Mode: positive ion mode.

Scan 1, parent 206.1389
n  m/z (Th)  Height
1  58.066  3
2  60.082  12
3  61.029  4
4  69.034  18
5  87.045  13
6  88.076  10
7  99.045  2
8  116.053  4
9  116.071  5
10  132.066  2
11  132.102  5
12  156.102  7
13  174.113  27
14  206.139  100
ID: Tentatively 4-(dimethylamino)-2-methoxy-6-methyloxane-3,5-diol, COC1OC(C)C(O)C(N(C)C)C1O or a related isomer (C9H19NO4, [M+H]+). (p = 0.50). tR 0.6 min.
Chance of each structure for C9H19NO4 [M+H]+: 37% 4-(dimethylamino)-2-methoxy-6-methyloxane-3,5-diol, COC1OC(C)C(O)C(N(C)C)C1O; 6% 5-(dimethylamino)-2-methoxy-6-methyloxane-3,4-diol, COC1OC(C)C(N(C)C)C(O)C1O; 57% something else
Fragment ions: 58.066 C3H8N+; 60.082 C3H10N+; 61.029 C2H5O2+; 69.034 C4H5O+; 87.045 C4H7O2+; 88.076 C4H10NO+; 99.045 C5H7O2+; 116.071 C5H10NO2+; 132.066 C5H10NO3+; 132.102 C6H14NO2+; 156.102 C8H14NO2+; 174.113 C8H16NO3+; 206.139 C9H20NO4+ (precursor)

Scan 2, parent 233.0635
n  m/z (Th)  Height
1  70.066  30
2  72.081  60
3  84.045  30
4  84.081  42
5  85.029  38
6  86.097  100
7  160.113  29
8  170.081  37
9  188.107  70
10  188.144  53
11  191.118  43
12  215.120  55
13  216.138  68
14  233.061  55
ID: Small ions: 84.045 C4H6NO+, 70.066 C4H8N+. No formula scored well. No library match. tR 0.6 min.

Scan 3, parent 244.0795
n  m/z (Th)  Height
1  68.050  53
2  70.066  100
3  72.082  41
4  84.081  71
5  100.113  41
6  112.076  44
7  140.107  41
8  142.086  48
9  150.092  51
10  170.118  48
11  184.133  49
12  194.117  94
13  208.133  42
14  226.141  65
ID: Small ions: 112.076 C6H10NO+, 84.081 C5H10N+, 70.066 C4H8N+. No formula scored well. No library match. tR 0.6 min.

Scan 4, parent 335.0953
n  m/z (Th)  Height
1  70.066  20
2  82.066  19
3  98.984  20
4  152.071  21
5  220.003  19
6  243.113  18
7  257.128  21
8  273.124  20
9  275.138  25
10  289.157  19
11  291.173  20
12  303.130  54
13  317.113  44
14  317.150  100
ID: Small ions: 152.071 C8H10NO2+, 82.066 C5H8N+, 70.066 C4H8N+. No formula scored well. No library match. tR 0.6 min.

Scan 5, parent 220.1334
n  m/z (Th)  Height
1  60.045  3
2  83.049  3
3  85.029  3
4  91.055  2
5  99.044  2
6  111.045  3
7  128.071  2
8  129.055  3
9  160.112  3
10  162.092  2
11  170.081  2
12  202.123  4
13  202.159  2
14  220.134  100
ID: Best ion formula, uncertain: C13H18NO2+. (p = 0.79). tR 0.7 min.
Fragment ions: 60.045 C2H6NO+; 83.049 C5H7O+; 85.029 C4H5O2+; 91.055 C7H7+; 99.044 C5H7O2+; 111.045 C6H7O2+; 128.071 C6H10NO2+; 160.112 C11H14N+; 162.092 C10H12NO+; 202.123 C13H16NO+; 220.134 C13H18NO2+ (precursor)

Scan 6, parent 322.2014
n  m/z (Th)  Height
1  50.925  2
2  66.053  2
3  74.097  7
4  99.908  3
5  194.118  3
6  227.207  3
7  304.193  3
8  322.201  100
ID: Best ion formula, uncertain: C18H28NO4+. (p = 0.86). tR 0.7 min.
Fragment ions: 74.097 C4H12N+; 194.118 C11H16NO2+; 304.193 C18H26NO3+; 322.201 C18H28NO4+ (precursor)

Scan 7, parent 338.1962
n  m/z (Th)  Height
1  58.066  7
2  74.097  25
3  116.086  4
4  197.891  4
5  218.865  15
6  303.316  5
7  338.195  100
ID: Tentatively Propanidid, CCCOC(=O)Cc1ccc(OCC(=O)N(CC)CC)c(OC)c1 (C18H27NO5, [M+H]+). (p = 0.61). tR 0.7 min.
Chance of each structure for C18H27NO5 [M+H]+: 61% Propanidid, CCCOC(=O)Cc1ccc(OCC(=O)N(CC)CC)c(OC)c1; 39% something else
Fragment ions: 58.066 C3H8N+; 74.097 C4H12N+; 338.195 C18H28NO5+ (precursor)

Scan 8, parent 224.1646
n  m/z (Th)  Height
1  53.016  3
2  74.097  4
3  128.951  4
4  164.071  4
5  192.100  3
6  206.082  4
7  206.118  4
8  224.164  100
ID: C13H22NO2+; most likely C13H21NO2 as [M+H]+. No structure assigned. tR 0.7 min.

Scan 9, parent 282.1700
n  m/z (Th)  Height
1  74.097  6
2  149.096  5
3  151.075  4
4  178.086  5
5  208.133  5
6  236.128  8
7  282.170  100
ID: The ion is C15H24NO4+. A better scan would help confirm this. tR 0.7 min.

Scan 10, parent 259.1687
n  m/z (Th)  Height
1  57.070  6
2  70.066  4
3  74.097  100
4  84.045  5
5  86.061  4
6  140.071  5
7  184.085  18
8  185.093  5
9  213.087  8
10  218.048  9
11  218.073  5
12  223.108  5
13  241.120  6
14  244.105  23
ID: Small ions: 74.097 C4H12N+, 57.070 C4H9+. No formula scored well. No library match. tR 0.8 min.

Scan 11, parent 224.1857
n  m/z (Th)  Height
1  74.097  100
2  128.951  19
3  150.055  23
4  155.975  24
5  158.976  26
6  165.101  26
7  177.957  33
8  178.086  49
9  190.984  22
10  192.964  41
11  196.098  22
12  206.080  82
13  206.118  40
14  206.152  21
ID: Small ions: 74.097 C4H12N+. No formula scored well. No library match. tR 0.9 min.

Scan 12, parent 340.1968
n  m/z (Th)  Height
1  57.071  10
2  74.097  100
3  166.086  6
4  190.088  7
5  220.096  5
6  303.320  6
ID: Small ions: 74.097 C4H12N+. Ranked ion formulas (unconfirmed): C14H30NO8+ (54% of fragment height). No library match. tR 1.2 min.

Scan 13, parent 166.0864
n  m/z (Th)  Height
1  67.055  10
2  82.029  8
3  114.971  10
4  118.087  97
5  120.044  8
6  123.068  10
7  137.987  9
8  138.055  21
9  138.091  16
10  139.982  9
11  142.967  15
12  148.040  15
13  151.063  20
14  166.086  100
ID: The ion is C9H12NO2+. tR 1.3 min.

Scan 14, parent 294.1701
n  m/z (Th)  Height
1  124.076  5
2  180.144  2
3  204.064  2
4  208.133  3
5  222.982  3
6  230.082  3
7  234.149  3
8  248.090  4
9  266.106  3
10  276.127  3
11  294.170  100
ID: Best ion formula, uncertain: C16H24NO4+. tR 1.3 min.

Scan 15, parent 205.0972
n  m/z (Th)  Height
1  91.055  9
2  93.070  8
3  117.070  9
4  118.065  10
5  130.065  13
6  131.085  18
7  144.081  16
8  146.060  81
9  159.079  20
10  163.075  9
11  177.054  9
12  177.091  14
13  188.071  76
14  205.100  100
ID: Losses from the precursor: NH3 to 188.071, C2H5NO2 to 130.065. Ranked ion formulas (unconfirmed): C11H13N2O2+ (54% of fragment height). Top candidate: [M+H]+ of C11H12N2O2. Assuming C11H13N2O2+: fragment formulas: 188.071 C11H10NO2+, 163.075 C10H11O2+, 146.060 C9H8NO+, 144.081 C10H10N+, 131.085 C10H11+, 130.065 C9H8N+, 118.065 C8H8N+, 117.070 C9H9+, 93.070 C7H9+, 91.055 C7H7+. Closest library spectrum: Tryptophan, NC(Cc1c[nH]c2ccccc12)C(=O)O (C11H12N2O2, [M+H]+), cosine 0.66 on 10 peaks; too weak to name it. tR 1.8 min.

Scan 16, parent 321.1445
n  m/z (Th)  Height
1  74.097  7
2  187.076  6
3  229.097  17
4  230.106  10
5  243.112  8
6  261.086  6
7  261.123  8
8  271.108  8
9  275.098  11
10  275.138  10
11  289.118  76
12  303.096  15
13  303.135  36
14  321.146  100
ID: The ion is C16H21N2O5+. tR 1.9 min.

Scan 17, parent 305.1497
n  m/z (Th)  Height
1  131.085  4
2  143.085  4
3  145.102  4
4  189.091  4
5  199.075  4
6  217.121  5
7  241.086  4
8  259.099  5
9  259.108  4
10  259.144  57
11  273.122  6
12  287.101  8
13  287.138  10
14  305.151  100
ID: C16H21N2O4+; most likely C16H20N2O4 as [M+H]+. No structure assigned. (p = 0.74). tR 1.9 min.
Fragment ions: 131.085 C10H11+; 143.085 C11H11+; 145.102 C11H13+; 189.091 C12H13O2+; 241.086 C15H13O3+; 259.108 C14H15N2O3+; 259.144 C15H19N2O2+; 305.151 C16H21N2O4+ (precursor)

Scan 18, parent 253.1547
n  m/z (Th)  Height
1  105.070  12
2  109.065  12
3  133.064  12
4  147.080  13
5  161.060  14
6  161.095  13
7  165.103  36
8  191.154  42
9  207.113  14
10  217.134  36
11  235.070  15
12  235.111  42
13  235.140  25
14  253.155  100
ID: Losses from the precursor: 2 H2O to 217.134, C2H6O to 207.113. Small ions: 165.103 C9H13N2O+, 147.080 C10H11O+, 109.065 C7H9O+, 105.070 C8H9+. No formula scored well. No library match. tR 1.9 min.

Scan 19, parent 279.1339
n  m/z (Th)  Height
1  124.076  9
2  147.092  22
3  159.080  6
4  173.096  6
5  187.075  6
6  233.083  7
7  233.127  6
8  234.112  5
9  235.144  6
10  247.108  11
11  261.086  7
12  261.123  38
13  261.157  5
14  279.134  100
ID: Best ion formula, uncertain: C14H19N2O4+. (p = 0.69). tR 2.0 min.
Fragment ions: 124.076 C7H10NO+; 147.092 C9H11N2+; 159.080 C11H11O+; 173.096 C12H13O+; 187.075 C12H11O2+; 247.108 C13H15N2O3+; 279.134 C14H19N2O4+ (precursor)

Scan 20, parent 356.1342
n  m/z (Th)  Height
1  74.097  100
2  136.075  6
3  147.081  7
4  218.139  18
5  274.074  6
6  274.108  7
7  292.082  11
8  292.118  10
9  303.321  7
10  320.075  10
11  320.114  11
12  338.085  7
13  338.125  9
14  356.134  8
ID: Best ion formula, uncertain: C16H22NO8+. (p = 0.61). tR 2.0 min.
Fragment ions: 74.097 C4H12N+; 136.075 C8H10NO+; 147.081 C10H11O+; 274.108 C15H16NO4+; 292.082 C14H14NO6+; 320.114 C16H18NO6+; 338.125 C16H20NO7+; 356.134 C16H22NO8+ (precursor)

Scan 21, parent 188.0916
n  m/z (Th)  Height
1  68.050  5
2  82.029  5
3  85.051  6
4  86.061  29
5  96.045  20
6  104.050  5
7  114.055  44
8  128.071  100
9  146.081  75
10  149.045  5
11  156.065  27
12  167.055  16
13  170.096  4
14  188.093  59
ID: The ion is C8H14NO4+. A better scan would help confirm this. (p = 0.97). tR 2.1 min.
Fragment ions: 68.050 C4H6N+; 82.029 C4H4NO+; 86.061 C4H8NO+; 96.045 C5H6NO+; 104.050 C7H6N+; 114.055 C5H8NO2+; 128.071 C6H10NO2+; 146.081 C6H12NO3+; 156.065 C7H10NO3+; 188.093 C8H14NO4+ (precursor)

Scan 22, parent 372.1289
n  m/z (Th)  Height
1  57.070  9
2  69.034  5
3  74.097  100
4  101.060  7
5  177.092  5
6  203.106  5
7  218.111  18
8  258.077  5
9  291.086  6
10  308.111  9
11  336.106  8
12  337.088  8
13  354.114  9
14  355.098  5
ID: Best ion formula, uncertain: C16H22NO9+. (p = 0.68). tR 2.1 min.
Fragment ions: 57.070 C4H9+; 69.034 C4H5O+; 74.097 C4H12N+; 101.060 C5H9O2+; 177.092 C11H13O2+; 258.077 C14H12NO4+

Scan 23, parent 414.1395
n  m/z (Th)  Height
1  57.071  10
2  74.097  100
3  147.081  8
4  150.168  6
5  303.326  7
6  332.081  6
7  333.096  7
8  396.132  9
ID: Small ions: 74.097 C4H12N+. Ranked ion formulas (unconfirmed): C22H25ClN3OS+ (64% of fragment height). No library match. tR 2.1 min.

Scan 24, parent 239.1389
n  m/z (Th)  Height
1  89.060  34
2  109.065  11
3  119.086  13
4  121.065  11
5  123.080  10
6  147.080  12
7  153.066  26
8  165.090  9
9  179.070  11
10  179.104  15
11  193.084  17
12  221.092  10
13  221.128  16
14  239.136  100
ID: Small ions: 123.080 C8H11O+, 121.065 C8H9O+, 119.086 C9H11+, 109.065 C7H9O+, 89.060 C4H9O2+. No formula scored well. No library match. tR 2.1 min.

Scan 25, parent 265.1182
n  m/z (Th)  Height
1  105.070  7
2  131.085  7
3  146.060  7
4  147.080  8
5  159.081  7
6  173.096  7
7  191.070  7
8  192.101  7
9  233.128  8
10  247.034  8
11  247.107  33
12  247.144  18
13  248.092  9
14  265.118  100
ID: C13H17N2O4+; most likely C13H16N2O4 as [M+H]+. No structure assigned. (p = 0.82). tR 2.2 min.
Chance of each structure for C13H16N2O4 [M+H]+: 14% Phenylacetylglutamine, NC(=O)CCC(NC(=O)Cc1ccccc1)C(=O)O; 86% something else
Fragment ions: 105.070 C8H9+; 131.085 C10H11+; 146.060 C9H8NO+; 147.080 C10H11O+; 159.081 C11H11O+; 173.096 C12H13O+; 191.070 C11H11O3+; 248.092 C13H14NO4+; 265.118 C13H17N2O4+ (precursor)

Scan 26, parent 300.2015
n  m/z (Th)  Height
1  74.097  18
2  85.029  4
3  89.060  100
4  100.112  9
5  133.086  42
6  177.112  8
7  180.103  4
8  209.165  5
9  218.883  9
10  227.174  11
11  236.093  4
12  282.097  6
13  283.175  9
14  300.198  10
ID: Likely Hexaethylene glycol, OCCOCCOCCOCCOCCOCCO (C12H26O7, [M+NH4]+). Likely class: Organooxygen compounds. (p = 0.87). tR 2.2 min.
Chance of each structure for C12H26O7 [M+NH4]+: 87% Hexaethylene glycol, OCCOCCOCCOCCOCCOCCO; 13% something else
Fragment ions: 89.060 C4H9O2+ (piece *CCOCCO); 133.086 C6H13O3+ (piece *CCOCCOCCO); 283.175 C12H27O7+

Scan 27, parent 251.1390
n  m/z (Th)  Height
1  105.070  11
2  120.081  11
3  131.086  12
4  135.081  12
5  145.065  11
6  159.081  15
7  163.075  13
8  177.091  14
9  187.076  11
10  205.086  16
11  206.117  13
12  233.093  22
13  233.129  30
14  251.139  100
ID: Best ion formula, uncertain: C13H19N2O3+. (p = 0.87). tR 2.2 min.
Chance of each structure for C13H18N2O3 [M+H]+: 24% Heptabarb, CCC1(C2=CCCCCC2)C(=O)NC(=O)NC1=O; 76% something else
Fragment ions: 105.070 C8H9+; 120.081 C8H10N+; 131.086 C10H11+; 135.081 C9H11O+; 145.065 C10H9O+; 159.081 C11H11O+; 163.075 C10H11O2+; 177.091 C11H13O2+; 187.076 C12H11O2+; 205.086 C12H13O3+; 206.117 C12H16NO2+; 233.129 C13H17N2O2+; 251.139 C13H19N2O3+ (precursor)

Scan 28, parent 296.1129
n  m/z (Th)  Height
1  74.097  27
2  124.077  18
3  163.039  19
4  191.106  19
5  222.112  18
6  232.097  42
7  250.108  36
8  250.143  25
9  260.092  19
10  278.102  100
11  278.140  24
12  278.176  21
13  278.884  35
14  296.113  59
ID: C14H18NO6+; most likely C14H17NO6 as [M+H]+. No structure assigned. (p = 0.75). tR 2.3 min.
Chance of each structure for C14H17NO6 [M+H]+: 19% O=C(O)CCC(C(=O)O)N1C(=O)C2C3CCC(C3)C2C1=O; 81% something else
Fragment ions: 74.097 C4H12N+; 124.077 C7H10NO+; 163.039 C9H7O3+; 191.106 C12H15O2+; 222.112 C12H16NO3+; 232.097 C13H14NO3+; 250.108 C13H16NO4+; 260.092 C14H14NO4+; 278.102 C14H16NO5+; 296.113 C14H18NO6+ (precursor)

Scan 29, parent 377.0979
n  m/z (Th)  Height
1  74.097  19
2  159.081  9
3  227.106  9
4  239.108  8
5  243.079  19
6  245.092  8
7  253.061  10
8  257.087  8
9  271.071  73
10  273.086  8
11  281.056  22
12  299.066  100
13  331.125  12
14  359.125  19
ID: No formula scored well. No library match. tR 2.3 min.

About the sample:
Source given for the study: environmental samples
Acquired on: Q Exactive HF
Preparation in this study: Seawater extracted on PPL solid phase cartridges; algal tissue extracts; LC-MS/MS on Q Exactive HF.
Extract: PPL solid phase extraction
Material: seawater dissolved organic matter
Water position: Mid_water
Setting: kelp forest site 2
Data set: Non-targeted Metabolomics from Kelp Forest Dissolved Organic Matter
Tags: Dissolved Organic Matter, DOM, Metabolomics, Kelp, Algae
